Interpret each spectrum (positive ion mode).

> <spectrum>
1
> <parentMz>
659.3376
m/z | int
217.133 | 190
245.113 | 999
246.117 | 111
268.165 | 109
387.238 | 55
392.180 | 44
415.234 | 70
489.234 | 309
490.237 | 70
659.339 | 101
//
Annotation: Likely CC(NC(=O)C(N)C(C)C)C(=O)N1CCCC1C(=O)NC(Cc1ccccc1)C(=O)N1CCCC1C(=O)NC(CCC(=O)O)C(=O)O or a close isomer (C32H46N6O9, [M+H]+). Likely class: Carboxylic acids and derivatives. Estimated probability 0.80. tR 279 s.
Ranked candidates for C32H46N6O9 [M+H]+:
- CC(NC(=O)C(N)C(C)C)C(=O)N1CCCC1C(=O)NC(Cc1ccccc1)C(=O)N1CCCC1C(=O)NC(CCC(=O)O)C(=O)O, p=80%
- other, p=20%
Annotated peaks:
- 217.133: C13H17N2O+
- 659.339: C32H47N6O9+ (precursor)

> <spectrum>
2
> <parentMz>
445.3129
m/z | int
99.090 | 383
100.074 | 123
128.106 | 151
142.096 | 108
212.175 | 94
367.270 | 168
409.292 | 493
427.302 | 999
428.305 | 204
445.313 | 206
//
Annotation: Ion formula probably C20H41N6O5+. Another ion of the same compound would help confirm this. Estimated probability 0.83. tR 283 s.
Annotated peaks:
- 99.090: C5H11N2+
- 100.074: C5H10NO+
- 128.106: C7H14NO+
- 142.096: C6H12N3O+
- 367.270: C19H35N4O3+ (loss of CH6N2O2)
- 409.292: C20H37N6O3+ (loss of 2 H2O)
- 427.302: C20H39N6O4+ (loss of H2O)
- 445.313: C20H41N6O5+ (precursor)

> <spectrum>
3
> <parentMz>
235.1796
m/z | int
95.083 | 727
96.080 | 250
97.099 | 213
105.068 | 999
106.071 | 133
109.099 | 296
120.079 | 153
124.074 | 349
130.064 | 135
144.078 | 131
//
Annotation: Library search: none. Ranked ion formulas (unconfirmed): C14H23N2O+ (76% of fragment height). Fragments with one fitting formula: 97.099 C7H13+. tR 287 s.

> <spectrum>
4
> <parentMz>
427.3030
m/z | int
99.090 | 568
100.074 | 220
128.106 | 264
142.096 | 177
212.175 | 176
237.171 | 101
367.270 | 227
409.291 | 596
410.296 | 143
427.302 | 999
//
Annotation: Likely leupeptin, CC(=O)NC(CC(C)C)C(=O)NC(CC(C)C)C(=O)NC(C=O)CCCNC(=N)N or a close isomer (C20H38N6O4, [M+H]+). Likely class: Carboxylic acids and derivatives. Estimated probability 0.79. tR 287 s.
Ranked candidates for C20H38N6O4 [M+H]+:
- leupeptin, CC(=O)NC(CC(C)C)C(=O)NC(CC(C)C)C(=O)NC(C=O)CCCNC(=N)N, p=24%
- Acetyl-leucyl-isoleucyl-argininal, CCC(C)C(NC(=O)C(CC(C)C)NC(C)=O)C(=O)NC(C=O)CCCNC(=N)N, p=3%
- other, p=73%
Annotated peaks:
- 99.090: C5H11N2+
- 128.106: C7H14NO+
- 142.096: C6H12N3O+
- 237.171: C12H21N4O+ (loss of C8H18N2O3)
- 367.270: C19H35N4O3+ (loss of CH4N2O)
- 409.291: C20H37N6O3+ (loss of H2O)
- 427.302: C20H39N6O4+ (precursor)

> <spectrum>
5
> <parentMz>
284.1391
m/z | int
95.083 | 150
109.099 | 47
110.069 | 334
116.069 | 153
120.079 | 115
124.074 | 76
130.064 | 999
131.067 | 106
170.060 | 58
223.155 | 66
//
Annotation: Likely cyclo(L-Trp-L-Pro), O=C1NC(Cc2c[nH]c3ccccc23)C(=O)N2CCCC12 or a close isomer (C16H17N3O2, [M+H]+). Estimated probability 0.75. tR 289 s.
Ranked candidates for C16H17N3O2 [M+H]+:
- cyclo(L-Trp-L-Pro), O=C1NC(Cc2c[nH]c3ccccc23)C(=O)N2CCCC12, p=75%
- other, p=25%
Annotated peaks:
- 95.083: C7H11+ (loss of C9H7N3O2)
- 109.099: C8H13+ (loss of C8H5N3O2)
- 110.069: C5H8N3+ (loss of C11H10O2)
- 116.069: C5H10NO2+ (loss of C11H8N2)
- 120.079: C8H10N+ (loss of C8H8N2O2)
- 124.074: C7H10NO+ (loss of C9H8N2O)
- 130.064: C9H8N+ (loss of C7H10N2O2)
- 170.060: C11H8NO+ (loss of C5H10N2O)

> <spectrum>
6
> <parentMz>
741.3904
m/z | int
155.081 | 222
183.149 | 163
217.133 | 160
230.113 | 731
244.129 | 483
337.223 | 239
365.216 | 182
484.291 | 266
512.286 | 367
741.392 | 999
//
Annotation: [M+H]+ of C36H52N8O9; a weak lead is CCC(C)C(NC(=O)C1CCCN1C(=O)CNC(=O)C1CCCN1C(=O)C(N)Cc1ccccc1)C(=O)N1CCCC1C(=O)NC(CC(N)=O)C(=O)O or something close to it. Estimated probability 0.51. tR 293 s.
Ranked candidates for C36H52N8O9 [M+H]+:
- CCC(C)C(NC(=O)C1CCCN1C(=O)CNC(=O)C1CCCN1C(=O)C(N)Cc1ccccc1)C(=O)N1CCCC1C(=O)NC(CC(N)=O)C(=O)O, p=15%
- other, p=85%
Annotated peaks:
- 155.081: C7H11N2O2+
- 183.149: C10H19N2O+
- 217.133: C13H17N2O+
- 741.392: C36H53N8O9+ (precursor)

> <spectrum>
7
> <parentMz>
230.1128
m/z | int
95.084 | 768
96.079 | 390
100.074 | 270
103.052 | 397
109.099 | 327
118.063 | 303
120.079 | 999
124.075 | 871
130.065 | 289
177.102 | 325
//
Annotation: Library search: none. Ranked ion formulas (unconfirmed): C9H16N3O4+ (79% of fragment height). tR 301 s.

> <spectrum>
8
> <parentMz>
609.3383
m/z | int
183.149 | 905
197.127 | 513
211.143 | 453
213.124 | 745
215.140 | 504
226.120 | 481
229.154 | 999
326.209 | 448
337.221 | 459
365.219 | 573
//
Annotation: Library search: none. No formula scored well. tR 301 s.

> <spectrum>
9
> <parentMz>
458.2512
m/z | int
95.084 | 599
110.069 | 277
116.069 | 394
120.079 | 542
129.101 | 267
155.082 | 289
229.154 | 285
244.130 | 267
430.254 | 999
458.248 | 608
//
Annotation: Ion formula probably C22H32N7O4+. This scan alone may not settle the call. Estimated probability 0.69. tR 303 s.
Annotated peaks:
- 95.084: C7H11+
- 110.069: C5H8N3+
- 116.069: C5H10NO2+
- 120.079: C8H10N+
- 129.101: C6H13N2O+
- 155.082: C7H11N2O2+
- 430.254: C21H32N7O3+ (loss of CO)
- 458.248: C22H32N7O4+ (precursor)

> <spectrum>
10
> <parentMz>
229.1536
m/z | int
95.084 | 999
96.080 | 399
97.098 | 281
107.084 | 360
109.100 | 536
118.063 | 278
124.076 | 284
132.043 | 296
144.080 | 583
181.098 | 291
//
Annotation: Ion formula probably C11H21N2O3+. Possibly formed in the source. Estimated probability 0.75. tR 306 s.
Annotated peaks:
- 95.084: C7H11+ (loss of C4H10N2O3)
- 96.080: C6H10N+ (loss of C5H11NO3)
- 107.084: C8H11+ (loss of C3H10N2O3)
- 109.100: C8H13+ (loss of C3H8N2O3)
- 118.063: C8H8N+ (loss of C3H13NO3)
- 124.076: C7H10NO+ (loss of C4H11NO2)
- 144.080: C10H10N+ (loss of CH11NO3)

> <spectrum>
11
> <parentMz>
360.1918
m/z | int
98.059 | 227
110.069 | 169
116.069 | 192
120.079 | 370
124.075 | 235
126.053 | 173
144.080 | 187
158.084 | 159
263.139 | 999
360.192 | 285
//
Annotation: Ion formula probably C19H26N3O4+. This scan alone may not settle the call. Estimated probability 0.73. tR 309 s.
Ranked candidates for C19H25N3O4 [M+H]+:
- Pro-Pro-Phe, O=C(O)C(Cc1ccccc1)NC(=O)C1CCCN1C(=O)C1CCCN1, p=25%
- Pro-Phe-Pro, O=C(NC(Cc1ccccc1)C(=O)N1CCCC1C(=O)O)C1CCCN1, p=6%
- Phe-Pro-Pro, NC(Cc1ccccc1)C(=O)N1CCCC1C(=O)N1CCCC1C(=O)O, p=4%
- other, p=65%
Annotated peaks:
- 98.059: C5H8NO+
- 110.069: C5H8N3+
- 116.069: C5H10NO2+
- 120.079: C8H10N+
- 124.075: C7H10NO+
- 126.053: C6H8NO2+
- 144.080: C10H10N+
- 360.192: C19H26N3O4+ (precursor)

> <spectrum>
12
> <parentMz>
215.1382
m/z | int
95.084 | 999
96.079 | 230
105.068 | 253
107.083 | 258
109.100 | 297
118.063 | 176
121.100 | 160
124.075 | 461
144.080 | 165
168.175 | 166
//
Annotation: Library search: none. Ranked ion formulas (unconfirmed): C10H19N2O3+ (83% of fragment height). Precursor loses C3H9NO2 to 124.075. tR 312 s.

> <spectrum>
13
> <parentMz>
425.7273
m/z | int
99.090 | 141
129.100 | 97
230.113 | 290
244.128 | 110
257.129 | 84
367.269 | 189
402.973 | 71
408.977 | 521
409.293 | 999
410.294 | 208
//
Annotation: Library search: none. No formula scored well. Fragments with one fitting formula: 99.090 C5H11N2+. tR 316 s.

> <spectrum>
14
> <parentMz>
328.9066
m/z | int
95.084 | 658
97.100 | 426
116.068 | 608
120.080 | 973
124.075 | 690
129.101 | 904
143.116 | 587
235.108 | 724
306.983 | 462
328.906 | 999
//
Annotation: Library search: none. No formula scored well. Fragments with one fitting formula: 116.068 C5H10NO2+, 97.100 C7H13+. tR 318 s.

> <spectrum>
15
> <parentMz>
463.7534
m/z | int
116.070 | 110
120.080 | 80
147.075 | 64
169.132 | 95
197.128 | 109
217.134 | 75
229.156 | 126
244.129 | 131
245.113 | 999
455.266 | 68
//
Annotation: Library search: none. No formula scored well. Fragments with one fitting formula: 116.070 C5H10NO2+. tR 324 s.

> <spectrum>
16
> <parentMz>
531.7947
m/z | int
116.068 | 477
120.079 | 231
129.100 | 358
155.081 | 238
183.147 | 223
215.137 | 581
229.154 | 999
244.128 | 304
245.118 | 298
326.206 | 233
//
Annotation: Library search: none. No formula scored well. Fragments with one fitting formula: 116.068 C5H10NO2+. tR 355 s.

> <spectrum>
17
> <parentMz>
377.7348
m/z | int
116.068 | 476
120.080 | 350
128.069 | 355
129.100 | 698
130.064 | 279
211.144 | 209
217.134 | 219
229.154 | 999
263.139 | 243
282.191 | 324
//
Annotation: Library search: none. No formula scored well. Fragments with one fitting formula: 116.068 C5H10NO2+. tR 359 s.

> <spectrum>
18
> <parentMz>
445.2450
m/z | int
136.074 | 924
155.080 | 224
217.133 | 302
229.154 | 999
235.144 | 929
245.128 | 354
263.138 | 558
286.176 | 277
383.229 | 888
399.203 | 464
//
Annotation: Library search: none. No formula scored well. Precursor loses C2H6O to 399.203. tR 362 s.

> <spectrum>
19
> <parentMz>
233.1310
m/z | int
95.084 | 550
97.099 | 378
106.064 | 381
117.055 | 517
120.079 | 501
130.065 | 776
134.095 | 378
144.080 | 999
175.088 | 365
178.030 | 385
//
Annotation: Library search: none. No formula scored well. Fragments with one fitting formula: 97.099 C7H13+. tR 367 s.

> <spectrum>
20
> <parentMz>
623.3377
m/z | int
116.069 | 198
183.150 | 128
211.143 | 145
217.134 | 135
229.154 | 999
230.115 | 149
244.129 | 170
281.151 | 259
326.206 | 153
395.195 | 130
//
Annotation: Likely formula C29H46N6O9 ([M+H]+, ion C29H47N6O9+). This scan alone may not settle the call. Estimated probability 0.74. tR 367 s.
Annotated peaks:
- 116.069: C5H10NO2+
- 211.143: C11H19N2O2+
- 230.115: C14H16NO2+
- 395.195: C16H31N2O9+

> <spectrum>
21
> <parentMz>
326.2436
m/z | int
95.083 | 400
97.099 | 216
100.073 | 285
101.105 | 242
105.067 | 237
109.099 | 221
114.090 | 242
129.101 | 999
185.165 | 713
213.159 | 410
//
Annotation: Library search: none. Ranked ion formulas (unconfirmed): C17H32N3O3+ (96% of fragment height). Fragments with one fitting formula: 101.105 C5H13N2+, 97.099 C7H13+. tR 369 s.

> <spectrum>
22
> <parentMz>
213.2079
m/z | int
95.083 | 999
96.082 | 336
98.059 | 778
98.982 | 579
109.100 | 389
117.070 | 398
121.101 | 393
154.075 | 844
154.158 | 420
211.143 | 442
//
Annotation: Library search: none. No formula scored well. Fragments with one fitting formula: 154.158 C10H20N+. tR 376 s.

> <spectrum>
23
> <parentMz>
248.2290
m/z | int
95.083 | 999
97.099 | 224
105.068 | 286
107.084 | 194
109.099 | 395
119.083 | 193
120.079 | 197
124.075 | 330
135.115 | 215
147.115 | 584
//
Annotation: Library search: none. No formula scored well. tR 386 s.

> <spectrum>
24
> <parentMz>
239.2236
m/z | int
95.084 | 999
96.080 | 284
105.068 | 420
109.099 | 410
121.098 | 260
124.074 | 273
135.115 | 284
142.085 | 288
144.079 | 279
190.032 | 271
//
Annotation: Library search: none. No formula scored well. tR 387 s.

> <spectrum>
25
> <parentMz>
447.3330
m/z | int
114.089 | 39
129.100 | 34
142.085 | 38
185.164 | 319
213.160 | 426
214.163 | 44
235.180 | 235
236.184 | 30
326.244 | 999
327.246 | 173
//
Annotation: Likely formula C25H42N4O3 ([M+H]+, ion C25H43N4O3+). Estimated probability 0.89. tR 391 s.
Ranked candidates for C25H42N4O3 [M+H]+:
- CNC(C(=O)NC(C(=O)N(C)C(C(=O)NCCc1ccccc1)C(C)C)C(C)C)C(C)C, p=45%
- CC(C)C(N)C(=O)N(C)C(C(=O)N(C)C(C(=O)NCCc1ccccc1)C(C)C)C(C)C (in silico), p=5%
- other, p=50%
Annotated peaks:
- 185.164: C10H21N2O+
- 235.180: C14H23N2O+

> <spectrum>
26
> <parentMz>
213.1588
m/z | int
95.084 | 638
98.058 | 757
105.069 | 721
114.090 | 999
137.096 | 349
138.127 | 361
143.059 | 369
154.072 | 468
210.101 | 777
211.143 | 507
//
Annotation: Ion formula probably C11H21N2O2+. Possibly formed in the source. tR 402 s.

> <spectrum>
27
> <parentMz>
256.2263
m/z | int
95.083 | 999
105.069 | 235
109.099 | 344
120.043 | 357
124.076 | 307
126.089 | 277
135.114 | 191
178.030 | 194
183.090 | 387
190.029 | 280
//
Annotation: Ion formula probably C15H30NO2+. Estimated probability 0.87. tR 402 s.
Annotated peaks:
- 95.083: C7H11+ (loss of C8H19NO2)
- 105.069: C8H9+ (loss of C7H21NO2)
- 109.099: C8H13+ (loss of C7H17NO2)
- 124.076: C7H10NO+ (loss of C8H20O)
- 126.089: C7H12NO+ (loss of C8H18O)
- 135.114: C10H15+ (loss of C5H15NO2)

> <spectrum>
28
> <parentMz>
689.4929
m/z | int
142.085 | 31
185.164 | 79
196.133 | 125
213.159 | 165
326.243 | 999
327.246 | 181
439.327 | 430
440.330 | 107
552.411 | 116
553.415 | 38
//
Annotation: Likely formula C37H64N6O6 ([M+H]+, ion C37H65N6O6+). Estimated probability 0.71. tR 412 s.
Ranked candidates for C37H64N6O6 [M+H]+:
- CNC(C(=O)NC(C(=O)N(C)C(C(=O)N(C)C(C(=O)N(C)C(C(=O)NCCc1ccc(O)cc1)C(C)C)C(C)C)C(C)C)C(C)C)C(C)C, p=8%
- CNC(C(=O)NC(C(=O)N(C)C(C(=O)N(C)C(C(=O)N(C)C(C(=O)NCC(O)c1ccccc1)C(C)C)C(C)C)C(C)C)C(C)C)C(C)C, p=7%
- CNC(C(=O)NC(C(=O)N(C)C(C(=O)N(C)C(C(=O)N(C)C(C(=O)NCCc1ccccc1O)C(C)C)C(C)C)C(C)C)C(C)C)C(C)C (in silico), p=5%
- CNC(C(=O)NC(C(=O)N(C)C(C(=O)N(C)C(C(=O)N(C)C(C(=O)NCCc1cccc(O)c1)C(C)C)C(C)C)C(C)C)C(C)C)C(C)C (in silico), p=3%
- other, p=77%
Annotated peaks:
- 185.164: C10H21N2O+
- 196.133: C11H18NO2+
- 213.159: C11H21N2O2+

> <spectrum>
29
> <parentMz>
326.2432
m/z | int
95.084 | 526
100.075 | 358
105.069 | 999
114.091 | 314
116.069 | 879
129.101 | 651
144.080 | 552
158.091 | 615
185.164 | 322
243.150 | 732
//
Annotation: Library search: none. Ranked ion formulas (unconfirmed): C15H37NO4P+ (63% of fragment height). Fragments with one fitting formula: 116.069 C5H10NO2+. tR 414 s.

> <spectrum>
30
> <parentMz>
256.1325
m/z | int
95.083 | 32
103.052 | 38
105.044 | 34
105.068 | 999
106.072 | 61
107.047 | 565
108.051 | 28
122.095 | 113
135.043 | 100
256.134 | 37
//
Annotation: Tentatively 2-(2-hydroxyphenyl)-N-(2-phenylethyl)acetamide, O=C(Cc1ccccc1O)NCCc1ccccc1 (C16H17NO2, [M+H]+). Estimated probability 0.68. tR 423 s.
Ranked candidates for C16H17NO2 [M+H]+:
- 2-(2-hydroxyphenyl)-N-(2-phenylethyl)acetamide, O=C(Cc1ccccc1O)NCCc1ccccc1, p=68%
- other, p=32%
Annotated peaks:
- 105.068: C8H9+ (loss of C8H9NO2)
- 107.047: C7H7O+ (loss of C9H11NO)
- 122.095: C8H12N+ (loss of C8H6O2)
- 135.043: C8H7O2+ (loss of C8H11N)

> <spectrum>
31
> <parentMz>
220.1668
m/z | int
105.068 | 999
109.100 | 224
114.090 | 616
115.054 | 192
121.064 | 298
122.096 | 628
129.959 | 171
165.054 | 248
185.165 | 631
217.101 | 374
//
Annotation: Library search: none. No formula scored well. tR 437 s.

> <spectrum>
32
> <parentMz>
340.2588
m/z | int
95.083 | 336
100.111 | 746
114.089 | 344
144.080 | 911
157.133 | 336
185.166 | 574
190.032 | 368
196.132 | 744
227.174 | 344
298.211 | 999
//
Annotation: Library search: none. Ranked ion formulas (unconfirmed): C18H34N3O3+ (78% of fragment height). Precursor loses C3H6 to 298.211. Fragments with one fitting formula: 100.111 C6H14N+. tR 448 s.

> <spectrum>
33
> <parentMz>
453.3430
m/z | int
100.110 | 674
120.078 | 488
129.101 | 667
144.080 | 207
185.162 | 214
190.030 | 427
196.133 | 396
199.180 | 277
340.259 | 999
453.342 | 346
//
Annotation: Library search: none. No formula scored well. Fragments with one fitting formula: 144.080 C10H10N+, 100.110 C6H14N+. tR 457 s.

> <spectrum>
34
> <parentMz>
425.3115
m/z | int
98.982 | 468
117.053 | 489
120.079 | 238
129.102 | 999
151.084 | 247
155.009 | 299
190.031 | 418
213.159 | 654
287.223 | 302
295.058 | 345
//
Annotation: The ion at 213.159 would be the monomer if this is a proton-bound dimer. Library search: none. No formula scored well. Fragments with one fitting formula: 117.053 C5H9O3+. tR 462 s.

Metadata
Organism: Xenorhabdus
Instrument: impact
Preparation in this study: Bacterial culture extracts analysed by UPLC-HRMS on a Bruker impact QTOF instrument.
Dataset: Xenorhabdus Photorhabdus GoetheUni
Tags: Xenorhabdus, Photorhabus
MassIVE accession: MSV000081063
